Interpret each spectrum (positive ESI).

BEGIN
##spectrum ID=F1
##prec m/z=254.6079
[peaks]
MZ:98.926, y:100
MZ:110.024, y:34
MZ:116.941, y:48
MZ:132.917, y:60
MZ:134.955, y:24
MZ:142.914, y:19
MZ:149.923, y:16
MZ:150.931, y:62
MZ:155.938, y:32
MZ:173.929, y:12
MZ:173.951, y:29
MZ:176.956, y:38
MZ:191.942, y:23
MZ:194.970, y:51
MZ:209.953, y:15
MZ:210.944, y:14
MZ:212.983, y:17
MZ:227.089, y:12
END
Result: Reads as inorganic or metal-containing ion. Elutes at 0.9 min.

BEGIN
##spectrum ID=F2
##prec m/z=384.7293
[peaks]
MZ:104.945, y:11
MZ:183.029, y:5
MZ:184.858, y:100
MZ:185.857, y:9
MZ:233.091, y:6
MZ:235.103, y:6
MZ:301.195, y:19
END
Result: Reads as inorganic or metal-containing ion. Elutes at 6.4 min.

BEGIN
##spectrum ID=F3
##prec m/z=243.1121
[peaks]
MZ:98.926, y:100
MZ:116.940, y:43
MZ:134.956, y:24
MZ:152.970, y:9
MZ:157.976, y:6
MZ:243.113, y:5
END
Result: Reads as inorganic or metal-containing ion. Elutes at 4.9 min.

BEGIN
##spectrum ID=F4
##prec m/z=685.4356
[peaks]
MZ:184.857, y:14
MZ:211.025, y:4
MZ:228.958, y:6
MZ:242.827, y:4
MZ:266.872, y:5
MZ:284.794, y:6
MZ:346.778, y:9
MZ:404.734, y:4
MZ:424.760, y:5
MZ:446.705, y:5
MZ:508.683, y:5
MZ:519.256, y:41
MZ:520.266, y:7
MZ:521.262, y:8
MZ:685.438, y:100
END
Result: Ion formula C42H63NaO4P+; adduct and structure open. Another ion of the same compound would help confirm this. Elutes at 6.3 min.

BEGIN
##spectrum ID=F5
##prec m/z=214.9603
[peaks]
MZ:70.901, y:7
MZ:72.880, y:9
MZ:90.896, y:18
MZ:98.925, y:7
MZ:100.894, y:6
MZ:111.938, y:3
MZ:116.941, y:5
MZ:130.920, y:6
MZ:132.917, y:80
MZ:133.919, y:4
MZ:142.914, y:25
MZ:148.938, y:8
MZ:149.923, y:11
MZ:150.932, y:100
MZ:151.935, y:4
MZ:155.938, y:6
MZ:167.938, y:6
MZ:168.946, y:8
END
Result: Reads as inorganic or metal-containing ion. Elutes at 1.2 min.

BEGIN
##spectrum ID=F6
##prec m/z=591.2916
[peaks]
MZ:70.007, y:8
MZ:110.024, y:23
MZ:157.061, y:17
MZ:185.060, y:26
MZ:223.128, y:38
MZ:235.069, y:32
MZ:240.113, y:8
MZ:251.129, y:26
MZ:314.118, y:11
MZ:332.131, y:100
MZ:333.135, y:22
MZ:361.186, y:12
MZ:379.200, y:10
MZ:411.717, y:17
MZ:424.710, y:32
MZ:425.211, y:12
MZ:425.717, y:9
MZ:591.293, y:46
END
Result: No confident match or formula. Elutes at 2.4 min.

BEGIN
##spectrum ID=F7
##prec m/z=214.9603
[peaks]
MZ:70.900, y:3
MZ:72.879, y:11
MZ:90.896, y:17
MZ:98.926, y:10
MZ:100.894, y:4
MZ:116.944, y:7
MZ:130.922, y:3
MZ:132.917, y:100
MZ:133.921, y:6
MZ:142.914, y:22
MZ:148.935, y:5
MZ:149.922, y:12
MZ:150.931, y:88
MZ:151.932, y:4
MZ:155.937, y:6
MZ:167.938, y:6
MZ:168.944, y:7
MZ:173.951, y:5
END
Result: Reads as inorganic or metal-containing ion. Elutes at 1.8 min.

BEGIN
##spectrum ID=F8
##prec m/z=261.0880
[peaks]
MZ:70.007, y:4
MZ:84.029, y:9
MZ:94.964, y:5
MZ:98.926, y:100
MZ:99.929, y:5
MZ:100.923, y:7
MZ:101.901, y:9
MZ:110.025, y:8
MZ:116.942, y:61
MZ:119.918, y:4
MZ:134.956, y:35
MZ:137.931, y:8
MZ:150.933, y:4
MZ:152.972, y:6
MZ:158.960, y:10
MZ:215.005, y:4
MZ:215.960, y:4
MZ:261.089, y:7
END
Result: Reads as inorganic or metal-containing ion. Elutes at 3.8 min.

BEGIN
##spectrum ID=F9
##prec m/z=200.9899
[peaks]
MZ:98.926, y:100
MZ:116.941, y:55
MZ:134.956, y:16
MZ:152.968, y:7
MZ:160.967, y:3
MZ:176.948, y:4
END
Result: Reads as inorganic or metal-containing ion. Elutes at 1.7 min.

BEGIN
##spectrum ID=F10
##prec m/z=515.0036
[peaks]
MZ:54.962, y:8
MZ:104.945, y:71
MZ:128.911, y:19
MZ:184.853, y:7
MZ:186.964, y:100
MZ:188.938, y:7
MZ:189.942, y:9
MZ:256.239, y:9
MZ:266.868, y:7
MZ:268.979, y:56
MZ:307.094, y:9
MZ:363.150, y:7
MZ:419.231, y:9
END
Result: Reads as inorganic or metal-containing ion. Elutes at 5.8 min.

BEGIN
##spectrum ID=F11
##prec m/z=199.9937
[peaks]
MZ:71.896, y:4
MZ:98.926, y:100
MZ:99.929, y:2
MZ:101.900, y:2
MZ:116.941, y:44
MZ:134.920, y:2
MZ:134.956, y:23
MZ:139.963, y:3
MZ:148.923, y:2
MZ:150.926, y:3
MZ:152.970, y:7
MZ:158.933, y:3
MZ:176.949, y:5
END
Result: Reads as inorganic or metal-containing ion. Elutes at 1.7 min.

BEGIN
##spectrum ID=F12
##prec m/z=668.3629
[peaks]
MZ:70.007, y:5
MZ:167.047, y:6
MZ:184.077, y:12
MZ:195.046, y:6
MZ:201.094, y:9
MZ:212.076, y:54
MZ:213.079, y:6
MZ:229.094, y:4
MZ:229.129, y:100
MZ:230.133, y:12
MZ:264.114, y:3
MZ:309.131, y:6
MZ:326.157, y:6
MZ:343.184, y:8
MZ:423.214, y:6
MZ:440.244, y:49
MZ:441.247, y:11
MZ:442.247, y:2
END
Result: Formula candidates: C31H59NO10PS+ (97% of fragment height). Elutes at 2.9 min.

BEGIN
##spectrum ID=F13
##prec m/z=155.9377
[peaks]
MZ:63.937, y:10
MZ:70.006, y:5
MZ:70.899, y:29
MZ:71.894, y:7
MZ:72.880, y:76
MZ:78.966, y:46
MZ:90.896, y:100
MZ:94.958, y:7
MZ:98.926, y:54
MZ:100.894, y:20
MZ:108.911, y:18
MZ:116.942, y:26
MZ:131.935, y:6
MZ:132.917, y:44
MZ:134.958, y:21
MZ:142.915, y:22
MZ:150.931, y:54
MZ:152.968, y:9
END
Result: Reads as inorganic or metal-containing ion. Elutes at 1.3 min.

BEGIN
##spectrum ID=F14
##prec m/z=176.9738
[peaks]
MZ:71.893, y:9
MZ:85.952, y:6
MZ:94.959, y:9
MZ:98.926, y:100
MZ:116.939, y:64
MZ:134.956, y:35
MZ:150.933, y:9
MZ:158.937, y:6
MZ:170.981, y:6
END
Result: Reads as inorganic or metal-containing ion. Elutes at 1.4 min.

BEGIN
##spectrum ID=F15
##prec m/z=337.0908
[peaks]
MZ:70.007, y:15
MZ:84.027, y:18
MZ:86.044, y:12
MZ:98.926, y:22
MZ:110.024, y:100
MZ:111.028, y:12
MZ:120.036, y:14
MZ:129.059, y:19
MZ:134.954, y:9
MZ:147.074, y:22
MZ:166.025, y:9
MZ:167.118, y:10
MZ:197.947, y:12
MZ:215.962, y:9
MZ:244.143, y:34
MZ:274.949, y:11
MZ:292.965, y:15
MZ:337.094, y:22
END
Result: Unknown. Elutes at 3.0 min.

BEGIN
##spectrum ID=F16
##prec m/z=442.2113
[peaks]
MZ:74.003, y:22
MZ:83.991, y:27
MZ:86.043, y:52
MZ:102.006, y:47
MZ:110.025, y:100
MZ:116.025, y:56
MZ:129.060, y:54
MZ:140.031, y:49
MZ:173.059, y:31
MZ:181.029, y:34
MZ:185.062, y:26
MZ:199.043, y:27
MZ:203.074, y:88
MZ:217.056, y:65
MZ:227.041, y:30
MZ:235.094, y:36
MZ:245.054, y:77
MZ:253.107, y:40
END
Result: Not annotated. Elutes at 2.7 min.

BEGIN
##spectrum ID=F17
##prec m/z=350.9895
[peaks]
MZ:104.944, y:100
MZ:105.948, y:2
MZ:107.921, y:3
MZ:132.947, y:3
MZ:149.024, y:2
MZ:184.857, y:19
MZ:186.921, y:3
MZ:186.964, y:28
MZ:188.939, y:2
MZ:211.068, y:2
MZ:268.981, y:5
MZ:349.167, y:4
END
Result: Reads as inorganic or metal-containing ion. Elutes at 5.9 min.

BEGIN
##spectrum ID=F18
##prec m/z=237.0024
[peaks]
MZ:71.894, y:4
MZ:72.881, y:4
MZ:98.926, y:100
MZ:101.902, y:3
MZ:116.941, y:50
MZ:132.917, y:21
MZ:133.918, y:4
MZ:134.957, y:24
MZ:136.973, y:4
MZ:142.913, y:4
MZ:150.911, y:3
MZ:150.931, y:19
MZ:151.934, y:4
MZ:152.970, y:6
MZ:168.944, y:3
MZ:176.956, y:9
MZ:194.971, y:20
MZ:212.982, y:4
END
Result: Reads as inorganic or metal-containing ion. Elutes at 1.0 min.

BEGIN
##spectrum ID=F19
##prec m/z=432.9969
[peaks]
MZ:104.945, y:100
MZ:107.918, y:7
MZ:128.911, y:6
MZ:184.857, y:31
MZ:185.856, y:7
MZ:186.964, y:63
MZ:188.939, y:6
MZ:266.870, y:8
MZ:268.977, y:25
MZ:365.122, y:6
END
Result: Reads as inorganic or metal-containing ion. Elutes at 6.0 min.

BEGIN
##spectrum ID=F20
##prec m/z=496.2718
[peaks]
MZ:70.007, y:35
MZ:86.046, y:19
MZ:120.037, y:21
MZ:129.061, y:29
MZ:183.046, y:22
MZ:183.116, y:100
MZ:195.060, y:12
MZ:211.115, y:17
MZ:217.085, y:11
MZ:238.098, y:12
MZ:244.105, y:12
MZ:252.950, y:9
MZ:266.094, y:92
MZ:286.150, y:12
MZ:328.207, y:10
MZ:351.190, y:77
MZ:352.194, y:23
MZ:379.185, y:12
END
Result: Unknown. Elutes at 2.9 min.

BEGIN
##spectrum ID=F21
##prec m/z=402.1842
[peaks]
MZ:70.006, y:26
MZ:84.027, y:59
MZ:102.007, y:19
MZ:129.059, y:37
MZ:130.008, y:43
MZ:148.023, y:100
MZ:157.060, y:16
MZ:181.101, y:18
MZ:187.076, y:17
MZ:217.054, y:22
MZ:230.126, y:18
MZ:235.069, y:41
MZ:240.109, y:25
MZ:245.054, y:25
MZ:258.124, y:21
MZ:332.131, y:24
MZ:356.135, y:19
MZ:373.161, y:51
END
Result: Unassigned. Elutes at 0.9 min.

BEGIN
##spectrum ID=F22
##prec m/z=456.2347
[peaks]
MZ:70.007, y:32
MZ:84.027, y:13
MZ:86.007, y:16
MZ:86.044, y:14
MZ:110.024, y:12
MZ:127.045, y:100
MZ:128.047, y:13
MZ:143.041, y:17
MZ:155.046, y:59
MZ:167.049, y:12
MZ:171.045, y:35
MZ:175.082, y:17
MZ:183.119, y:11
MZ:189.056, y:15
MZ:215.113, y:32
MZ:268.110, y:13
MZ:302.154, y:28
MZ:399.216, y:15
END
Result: Unassigned. Elutes at 2.4 min.

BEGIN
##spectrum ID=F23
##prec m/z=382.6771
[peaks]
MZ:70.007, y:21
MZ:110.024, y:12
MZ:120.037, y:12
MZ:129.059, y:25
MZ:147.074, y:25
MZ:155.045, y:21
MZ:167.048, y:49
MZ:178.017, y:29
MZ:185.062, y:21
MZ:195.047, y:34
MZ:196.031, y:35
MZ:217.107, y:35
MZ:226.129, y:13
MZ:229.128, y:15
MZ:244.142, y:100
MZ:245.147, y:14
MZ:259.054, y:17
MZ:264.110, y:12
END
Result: No confident match or formula. Elutes at 2.5 min.

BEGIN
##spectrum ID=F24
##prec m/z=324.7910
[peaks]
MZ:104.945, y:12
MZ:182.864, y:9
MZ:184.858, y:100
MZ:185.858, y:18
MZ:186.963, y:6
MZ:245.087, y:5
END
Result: Reads as inorganic or metal-containing ion. Elutes at 6.4 min.

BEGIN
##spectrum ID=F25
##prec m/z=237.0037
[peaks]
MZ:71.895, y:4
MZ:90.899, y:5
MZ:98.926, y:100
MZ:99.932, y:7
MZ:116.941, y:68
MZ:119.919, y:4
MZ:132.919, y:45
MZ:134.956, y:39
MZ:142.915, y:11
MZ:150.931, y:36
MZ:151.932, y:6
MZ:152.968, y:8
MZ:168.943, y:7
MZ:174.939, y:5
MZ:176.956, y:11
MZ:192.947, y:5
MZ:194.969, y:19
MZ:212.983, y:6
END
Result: Reads as inorganic or metal-containing ion. Elutes at 1.7 min.

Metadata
Organism: Bifidobacterium longum subsp. infantis
Acquired on: impact HD
Study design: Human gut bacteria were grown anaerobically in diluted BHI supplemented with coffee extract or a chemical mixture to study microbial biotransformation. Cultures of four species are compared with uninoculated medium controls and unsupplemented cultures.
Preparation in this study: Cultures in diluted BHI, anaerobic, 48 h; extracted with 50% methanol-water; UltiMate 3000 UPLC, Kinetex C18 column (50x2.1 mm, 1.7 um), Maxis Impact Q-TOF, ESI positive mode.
Run details: setting: anaerobic; strain: ATCC 15697; time: 48 h; treatment: no supplement (control); medium: diluted BHI; extract: 50% methanol-water
Title: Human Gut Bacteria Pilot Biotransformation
